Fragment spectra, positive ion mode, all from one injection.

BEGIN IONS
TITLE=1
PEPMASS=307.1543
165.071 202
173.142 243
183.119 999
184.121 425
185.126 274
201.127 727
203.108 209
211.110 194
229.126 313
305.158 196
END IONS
Ion formula probably C17H23O5+. Much of the strong signal is not assigned to this ion. tR 4.4 min.

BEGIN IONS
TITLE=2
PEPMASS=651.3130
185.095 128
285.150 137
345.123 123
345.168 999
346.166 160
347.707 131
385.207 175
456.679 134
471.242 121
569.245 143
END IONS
No confident formula. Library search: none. tR 5.0 min.

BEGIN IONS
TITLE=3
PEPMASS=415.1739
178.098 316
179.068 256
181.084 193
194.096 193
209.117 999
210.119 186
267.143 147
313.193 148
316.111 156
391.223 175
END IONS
Ion formula C23H27O7+; adduct and structure open. tR 5.4 min.

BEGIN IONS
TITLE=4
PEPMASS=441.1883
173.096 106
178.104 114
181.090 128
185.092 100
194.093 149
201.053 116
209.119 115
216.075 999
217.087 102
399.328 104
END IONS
Likely C=CCc1cc(OC)c(OC(C)C(O)c2cc(OC)c(OC)c(OC)c2)c(OC)c1 or a close isomer (C23H30O7, [M+Na]+). tR 6.0 min.
Assigned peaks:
- 216.075 C11H13NaO3+•
- 201.053 C10H10NaO3+
- 173.096 C12H13O+
Possible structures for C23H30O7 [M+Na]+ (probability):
- C=CCc1cc(OC)c(OC(C)C(O)c2cc(OC)c(OC)c(OC)c2)c(OC)c1 0.43
- CC=Cc1cc(OC)c(OC(C)C(O)c2cc(OC)c(OC)c(OC)c2)c(OC)c1 0.14
- C=CCc1cc(OC)c(OC(CO)Cc2cc(OC)c(OC)c(OC)c2)c(OC)c1 0.04
- something else 0.39

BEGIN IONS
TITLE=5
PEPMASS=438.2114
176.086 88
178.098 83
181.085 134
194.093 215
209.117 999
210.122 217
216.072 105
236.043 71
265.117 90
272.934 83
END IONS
Ion formula probably C22H32NO8+. tR 6.0 min.
Assigned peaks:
- 216.072 C5H14NO8+
- 209.117 C12H17O3+
- 194.093 C11H14O3+•
- 181.085 C10H13O3+

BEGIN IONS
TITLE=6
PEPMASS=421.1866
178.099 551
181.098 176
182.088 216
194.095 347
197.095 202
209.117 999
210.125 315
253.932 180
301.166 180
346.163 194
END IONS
Ion formula probably C22H29O8+. This ion alone may not settle the call. tR 6.0 min.

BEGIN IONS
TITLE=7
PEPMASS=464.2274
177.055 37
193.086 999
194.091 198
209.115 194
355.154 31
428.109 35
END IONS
Likely formula C24H30O8 ([M+NH4]+, ion C24H34NO8+). tR 6.1 min.
Assigned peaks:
- 193.086 C11H13O3+

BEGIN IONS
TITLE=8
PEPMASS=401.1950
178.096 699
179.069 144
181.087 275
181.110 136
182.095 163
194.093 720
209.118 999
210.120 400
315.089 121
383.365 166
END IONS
Ion formula C23H29O6+; adduct and structure open. tR 6.4 min.

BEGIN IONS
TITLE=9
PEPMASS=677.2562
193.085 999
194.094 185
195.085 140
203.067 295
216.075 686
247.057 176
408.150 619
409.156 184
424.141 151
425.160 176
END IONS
Ion formula probably C36H38N4NaO8+. This ion alone may not settle the call. tR 6.6 min.
Assigned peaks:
- 424.141 C27H19N3NaO+
- 247.057 C11H12NaO5+
- 216.075 C11H13NaO3+•
- 194.094 C12H13NNa+
- 193.085 C9H11N3O2+•

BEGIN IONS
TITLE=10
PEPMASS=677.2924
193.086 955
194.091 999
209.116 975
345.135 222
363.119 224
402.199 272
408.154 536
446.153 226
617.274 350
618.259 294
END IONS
Ion formula probably C36H46NaO11+. tR 7.4 min.
Assigned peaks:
- 446.153 C21H27NaO9+•
- 363.119 C20H20NaO5+
- 345.135 C19H21O6+
- 209.116 C10H18NaO3+
- 193.086 C11H13O3+

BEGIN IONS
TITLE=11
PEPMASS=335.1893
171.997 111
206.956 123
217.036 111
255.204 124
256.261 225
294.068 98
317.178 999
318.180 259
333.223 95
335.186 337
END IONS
Precursor loses H2O to 317.178. Ranked ion formulas (unconfirmed): C17H27N4OS+ 0.15. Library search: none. tR 7.7 min.

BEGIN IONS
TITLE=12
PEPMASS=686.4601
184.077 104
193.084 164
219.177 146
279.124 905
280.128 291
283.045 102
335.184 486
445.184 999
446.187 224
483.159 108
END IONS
Ion formula probably C40H64NO8+. Class: Benzene and substituted derivatives. This scan alone may not settle the call. tR 8.9 min.
Assigned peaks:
- 445.184 C24H29O8+
- 335.184 C19H27O5+
- 283.045 C12H11O8+
- 279.124 C18H17NO2+•

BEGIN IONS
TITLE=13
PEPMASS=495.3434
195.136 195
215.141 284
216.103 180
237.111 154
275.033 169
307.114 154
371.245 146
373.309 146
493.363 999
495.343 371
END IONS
Ion formula probably C30H48NaO4+. tR 9.1 min.

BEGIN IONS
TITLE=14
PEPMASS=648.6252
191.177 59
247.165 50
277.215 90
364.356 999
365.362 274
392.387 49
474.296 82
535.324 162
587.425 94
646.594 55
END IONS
Ion formula probably C42H82NO3+. This scan alone may not settle the call. tR 10.4 min.
Assigned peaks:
- 392.387 C26H50NO+
- 364.356 C24H46NO+

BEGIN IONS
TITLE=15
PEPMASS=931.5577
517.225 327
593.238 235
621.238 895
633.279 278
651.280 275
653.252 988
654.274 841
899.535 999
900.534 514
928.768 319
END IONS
No confident formula. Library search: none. tR 11.1 min.

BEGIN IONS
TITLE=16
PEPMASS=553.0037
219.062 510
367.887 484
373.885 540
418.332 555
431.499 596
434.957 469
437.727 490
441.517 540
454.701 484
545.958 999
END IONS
Reads as inorganic or metal-containing ion. tR 12.5 min.

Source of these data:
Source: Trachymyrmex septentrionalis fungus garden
Mass spectrometer: maXis
Extract: dichloromethane/methanol
Material: fungus garden
Method: C18 reversed phase, ESI, maXis Q-TOF
Study: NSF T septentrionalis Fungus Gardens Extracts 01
